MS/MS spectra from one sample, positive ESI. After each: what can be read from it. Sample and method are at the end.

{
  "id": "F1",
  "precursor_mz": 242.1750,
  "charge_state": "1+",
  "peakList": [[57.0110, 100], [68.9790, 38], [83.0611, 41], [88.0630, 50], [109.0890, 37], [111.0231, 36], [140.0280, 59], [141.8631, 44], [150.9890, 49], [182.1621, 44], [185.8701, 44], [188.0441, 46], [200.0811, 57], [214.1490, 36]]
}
Ion formula probably C13H24NO3+. Retention 3353 s.

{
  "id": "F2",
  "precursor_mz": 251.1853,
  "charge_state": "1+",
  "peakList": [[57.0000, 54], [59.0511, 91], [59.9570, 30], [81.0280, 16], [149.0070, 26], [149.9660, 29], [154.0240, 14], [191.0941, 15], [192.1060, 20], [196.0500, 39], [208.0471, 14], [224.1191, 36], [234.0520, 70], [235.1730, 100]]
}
Unknown. Retention 3353 s.

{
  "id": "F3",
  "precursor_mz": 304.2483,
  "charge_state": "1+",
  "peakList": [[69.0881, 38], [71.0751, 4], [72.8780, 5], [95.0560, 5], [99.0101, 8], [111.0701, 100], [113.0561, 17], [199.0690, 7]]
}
Ion formula probably C16H34NO4+. This ion alone may not settle the call. Much of the strong signal is not assigned to this ion. Retention 3353 s.

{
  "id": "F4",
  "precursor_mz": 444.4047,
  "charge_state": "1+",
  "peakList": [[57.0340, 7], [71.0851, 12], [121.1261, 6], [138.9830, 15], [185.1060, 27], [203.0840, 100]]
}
Ion formula probably C26H54NO4+. This scan alone may not settle the call. Retention 3353 s.

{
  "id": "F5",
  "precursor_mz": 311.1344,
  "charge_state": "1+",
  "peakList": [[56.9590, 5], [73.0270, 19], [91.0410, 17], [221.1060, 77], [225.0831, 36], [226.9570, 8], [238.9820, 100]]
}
Reads as siloxane background ion. This scan alone may not settle the call. (p = 0.93). Retention 3353 s.

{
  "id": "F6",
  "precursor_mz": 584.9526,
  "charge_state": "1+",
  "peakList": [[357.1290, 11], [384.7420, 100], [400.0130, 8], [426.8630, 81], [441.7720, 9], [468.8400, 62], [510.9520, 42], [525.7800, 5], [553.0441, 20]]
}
Reads as inorganic or metal-containing ion. (p = 0.65). Retention 3353 s.

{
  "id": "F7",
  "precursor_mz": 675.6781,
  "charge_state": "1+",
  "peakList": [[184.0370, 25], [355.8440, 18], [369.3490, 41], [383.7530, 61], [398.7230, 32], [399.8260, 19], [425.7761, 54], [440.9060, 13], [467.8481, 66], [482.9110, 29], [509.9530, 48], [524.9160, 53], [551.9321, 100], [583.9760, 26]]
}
Reads as inorganic or metal-containing ion. (p = 0.65). Retention 3354 s.

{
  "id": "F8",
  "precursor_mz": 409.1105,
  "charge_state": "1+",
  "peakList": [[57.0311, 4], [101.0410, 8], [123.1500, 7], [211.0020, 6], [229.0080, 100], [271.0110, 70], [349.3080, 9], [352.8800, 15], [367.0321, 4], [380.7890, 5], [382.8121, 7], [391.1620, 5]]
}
Not annotated. Retention 3354 s.

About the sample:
Source: Homo sapiens
Mass spectrometer: Orbitrap Eclipse
Study design: Lipidomics of NIST SRM 1950 reference plasma was used to test a capillary LC/nanoelectrospray method on an Orbitrap Tribrid instrument. MS/MS acquisition in the Orbitrap analyzer was compared with acquisition in the quadrupole linear ion trap (QLT), each in triplicate.
Method: MS/MS in quadrupole linear ion trap
Material: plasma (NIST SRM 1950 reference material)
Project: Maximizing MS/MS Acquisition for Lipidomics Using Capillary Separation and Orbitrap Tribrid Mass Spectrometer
Tags: lipidomics, nanoLC, tribrid instrument
